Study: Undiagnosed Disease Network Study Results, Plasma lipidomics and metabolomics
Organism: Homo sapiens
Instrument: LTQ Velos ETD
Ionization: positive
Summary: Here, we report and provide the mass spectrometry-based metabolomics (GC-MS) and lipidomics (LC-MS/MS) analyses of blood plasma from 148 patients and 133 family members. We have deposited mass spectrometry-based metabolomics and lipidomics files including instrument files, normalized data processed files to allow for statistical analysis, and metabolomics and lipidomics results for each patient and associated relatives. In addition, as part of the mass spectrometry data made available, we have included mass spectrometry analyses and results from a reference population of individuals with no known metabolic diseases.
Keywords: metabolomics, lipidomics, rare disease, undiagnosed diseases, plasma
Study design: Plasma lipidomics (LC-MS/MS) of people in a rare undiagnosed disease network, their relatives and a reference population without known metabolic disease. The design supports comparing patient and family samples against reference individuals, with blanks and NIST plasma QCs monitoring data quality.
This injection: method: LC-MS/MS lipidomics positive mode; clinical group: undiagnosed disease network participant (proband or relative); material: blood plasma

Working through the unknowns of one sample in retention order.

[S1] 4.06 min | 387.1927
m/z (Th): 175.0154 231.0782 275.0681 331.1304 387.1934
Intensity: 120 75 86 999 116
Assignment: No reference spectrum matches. Formula candidates: C19H32O6P+ (100% of fragment height). Neutral losses: C4H8 to 331.1304.

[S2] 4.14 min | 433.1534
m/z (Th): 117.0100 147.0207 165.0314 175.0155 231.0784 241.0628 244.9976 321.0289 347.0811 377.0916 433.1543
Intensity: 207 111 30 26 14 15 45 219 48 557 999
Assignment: Best ion formula, uncertain: C19H31O7P2+. Estimated probability 0.54.
Ranked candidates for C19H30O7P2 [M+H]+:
  0.16 CC(C)(C)c1ccc(OP2(=O)OCC3(COP(=O)(O)C3)CO2)c(C(C)(C)C)c1 (in silico)
  0.84 other
Peaks:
  147.0207 C5H8O3P+
  165.0314 C5H10O4P+
  175.0155 C6H8O4P+
  244.9976 C5H11O7P2+ loss of C14H20
  321.0289 C11H15O7P2+ loss of C8H16
  347.0811 C14H21O6P2+ loss of C5H10O
  377.0916 C15H23O7P2+ loss of C4H8
  433.1543 precursor

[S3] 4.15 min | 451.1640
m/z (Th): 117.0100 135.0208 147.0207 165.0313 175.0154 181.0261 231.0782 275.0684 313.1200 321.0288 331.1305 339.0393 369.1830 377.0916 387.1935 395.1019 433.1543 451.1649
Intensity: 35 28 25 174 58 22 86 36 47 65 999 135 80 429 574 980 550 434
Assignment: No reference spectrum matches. Formula candidates: C19H33O8P2+ (100% of fragment height). Neutral losses: H2O to 433.1543, C4H8 to 395.1019.

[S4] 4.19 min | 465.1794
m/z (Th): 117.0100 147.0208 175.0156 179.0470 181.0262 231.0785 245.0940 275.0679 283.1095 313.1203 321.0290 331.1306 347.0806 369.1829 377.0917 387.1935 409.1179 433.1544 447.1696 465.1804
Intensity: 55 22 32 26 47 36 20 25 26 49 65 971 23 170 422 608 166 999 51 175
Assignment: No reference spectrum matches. Formula candidates: C20H35O8P2+ (100% of fragment height). The first would be C20H34O8P2 as [M+H]+. Under C20H35O8P2+: peaks explained: 447.1696 C20H33O7P2+, 433.1544 C19H31O7P2+, 409.1179 C16H27O8P2+, 377.0917 C15H23O7P2+, 369.1829 C19H30O5P+, 321.0290 C11H15O7P2+, 313.1203 C15H22O5P+, 181.0262 C5H10O5P+. Neutral losses: CH4O to 433.1544, C4H8 to 409.1179.

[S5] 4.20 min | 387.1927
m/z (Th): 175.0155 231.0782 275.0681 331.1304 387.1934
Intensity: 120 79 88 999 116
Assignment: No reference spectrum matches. Formula candidates: C19H32O6P+ (100% of fragment height). Neutral losses: C4H8 to 331.1304.

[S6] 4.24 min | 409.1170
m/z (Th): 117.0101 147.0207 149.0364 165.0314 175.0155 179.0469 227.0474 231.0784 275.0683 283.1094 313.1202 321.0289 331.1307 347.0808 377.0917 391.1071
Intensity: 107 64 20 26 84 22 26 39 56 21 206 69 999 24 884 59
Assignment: Likely metal adduct ion. Estimated probability 0.80.

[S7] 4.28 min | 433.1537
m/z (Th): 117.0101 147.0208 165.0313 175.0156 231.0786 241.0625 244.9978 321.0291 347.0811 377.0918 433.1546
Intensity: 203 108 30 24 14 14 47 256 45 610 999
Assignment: Best ion formula, uncertain: C19H31O7P2+. Estimated probability 0.54.
Ranked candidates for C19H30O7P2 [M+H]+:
  0.16 CC(C)(C)c1ccc(OP2(=O)OCC3(COP(=O)(O)C3)CO2)c(C(C)(C)C)c1 (in silico)
  0.84 other
Peaks:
  147.0208 C5H8O3P+
  165.0313 C5H10O4P+
  244.9978 C5H11O7P2+ loss of C14H20
  321.0291 C11H15O7P2+ loss of C8H16
  347.0811 C14H21O6P2+ loss of C5H10O
  377.0918 C15H23O7P2+ loss of C4H8
  433.1546 precursor

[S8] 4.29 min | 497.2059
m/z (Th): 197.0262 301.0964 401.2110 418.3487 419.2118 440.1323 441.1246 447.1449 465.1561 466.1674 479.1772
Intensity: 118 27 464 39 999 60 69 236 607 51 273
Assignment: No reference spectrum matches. Formula candidates: C30H29N2O5+ (72% of fragment height).

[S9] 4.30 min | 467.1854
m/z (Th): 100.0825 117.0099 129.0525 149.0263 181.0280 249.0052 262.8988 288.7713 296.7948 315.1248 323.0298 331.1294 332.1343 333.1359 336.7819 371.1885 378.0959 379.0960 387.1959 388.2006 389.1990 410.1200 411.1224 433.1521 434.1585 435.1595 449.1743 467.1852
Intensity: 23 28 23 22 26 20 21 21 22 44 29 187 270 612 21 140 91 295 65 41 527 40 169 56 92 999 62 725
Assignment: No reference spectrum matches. Formula: undetermined. Neutral losses: CH4O to 435.1595, C4H8 to 411.1224.

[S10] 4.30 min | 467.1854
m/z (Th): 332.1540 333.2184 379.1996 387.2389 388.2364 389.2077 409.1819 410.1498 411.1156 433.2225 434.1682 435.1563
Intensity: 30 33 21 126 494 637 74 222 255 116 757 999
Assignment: Best ion formula, uncertain: C23H27N6O3S+.

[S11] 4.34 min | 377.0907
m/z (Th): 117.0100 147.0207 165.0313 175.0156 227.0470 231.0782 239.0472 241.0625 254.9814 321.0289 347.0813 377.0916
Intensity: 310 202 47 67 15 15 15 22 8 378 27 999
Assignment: Probably not a sample metabolite as such: calcium adduct ion, CaC17H21O7+. Estimated probability 0.78.

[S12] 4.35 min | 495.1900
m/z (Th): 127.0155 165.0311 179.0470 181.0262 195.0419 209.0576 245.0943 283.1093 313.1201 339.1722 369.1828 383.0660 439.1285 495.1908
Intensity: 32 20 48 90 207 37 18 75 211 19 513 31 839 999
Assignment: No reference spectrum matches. Formula candidates: C21H37O9P2+ (100% of fragment height). The first would be C21H36O9P2 as [M+H]+. Under C21H37O9P2+: fragment formulas: 439.1285 C17H29O9P2+, 369.1828 C19H30O5P+, 313.1201 C15H22O5P+, 283.1093 C14H20O4P+, 209.0576 C7H14O5P+, 195.0419 C6H12O5P+, 181.0262 C5H10O5P+, 179.0470 C6H12O4P+. Neutral losses: C4H8 to 439.1285.

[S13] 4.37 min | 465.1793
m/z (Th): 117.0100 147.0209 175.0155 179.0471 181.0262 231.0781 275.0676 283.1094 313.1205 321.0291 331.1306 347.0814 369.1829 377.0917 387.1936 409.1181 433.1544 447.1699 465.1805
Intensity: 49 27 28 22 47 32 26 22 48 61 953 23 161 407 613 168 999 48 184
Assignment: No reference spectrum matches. Formula candidates: C20H35O8P2+ (100% of fragment height). The first would be C20H34O8P2 as [M+H]+. Under C20H35O8P2+: main product ions: 447.1699 C20H33O7P2+, 433.1544 C19H31O7P2+, 409.1181 C16H27O8P2+, 377.0917 C15H23O7P2+, 369.1829 C19H30O5P+, 321.0291 C11H15O7P2+, 313.1205 C15H22O5P+, 181.0262 C5H10O5P+. Neutral losses: CH4O to 433.1544, C4H8 to 409.1181.

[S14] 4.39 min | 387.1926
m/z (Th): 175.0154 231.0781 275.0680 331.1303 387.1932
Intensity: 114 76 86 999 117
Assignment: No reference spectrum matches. Formula candidates: C19H32O6P+ (100% of fragment height). Neutral losses: C4H8 to 331.1303.

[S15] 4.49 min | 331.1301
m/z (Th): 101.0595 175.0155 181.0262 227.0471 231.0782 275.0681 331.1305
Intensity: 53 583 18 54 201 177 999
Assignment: Best ion formula, uncertain: C15H24O6P+. Estimated probability 0.50.
Ranked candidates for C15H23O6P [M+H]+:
  0.15 CCCCOP(=O)(OCC1(CO)COC1)Oc1ccccc1 (in silico)
  0.85 other
Peaks:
  101.0595 C5H9O2+
  175.0155 C6H8O4P+ loss of C9H16O2
  227.0471 C10H12O4P+ loss of C5H12O2
  231.0782 C10H16O4P+ loss of C5H8O2
  275.0681 C11H16O6P+ loss of C4H8
  331.1305 precursor

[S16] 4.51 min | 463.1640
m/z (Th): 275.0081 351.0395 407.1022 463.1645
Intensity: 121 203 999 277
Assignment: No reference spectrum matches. Formula candidates: C29H23N2O4+ (95% of fragment height). Neutral losses: C4H8 to 407.1022.

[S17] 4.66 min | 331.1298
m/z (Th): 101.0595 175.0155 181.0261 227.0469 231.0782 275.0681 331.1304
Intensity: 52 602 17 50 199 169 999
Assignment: Best ion formula, uncertain: C15H24O6P+. Estimated probability 0.50.
Ranked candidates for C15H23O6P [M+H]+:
  0.15 CCCCOP(=O)(OCC1(CO)COC1)Oc1ccccc1 (in silico)
  0.85 other
Peaks:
  101.0595 C5H9O2+
  175.0155 C6H8O4P+ loss of C9H16O2
  227.0469 C10H12O4P+ loss of C5H12O2
  231.0782 C10H16O4P+ loss of C5H8O2
  275.0681 C11H16O6P+ loss of C4H8
  331.1304 precursor

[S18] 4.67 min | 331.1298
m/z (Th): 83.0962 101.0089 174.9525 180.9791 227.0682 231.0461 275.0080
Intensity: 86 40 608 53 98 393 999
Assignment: Best ion formula, uncertain: C18H15N6O+. Possibly formed in the source. Much of the strong signal is not assigned to this ion.

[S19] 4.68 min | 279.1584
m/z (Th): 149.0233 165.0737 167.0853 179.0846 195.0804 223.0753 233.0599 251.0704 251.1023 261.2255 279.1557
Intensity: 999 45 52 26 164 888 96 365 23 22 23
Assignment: Ion C16H23O4+, likely [M+H]+ of C16H22O4; structure open.
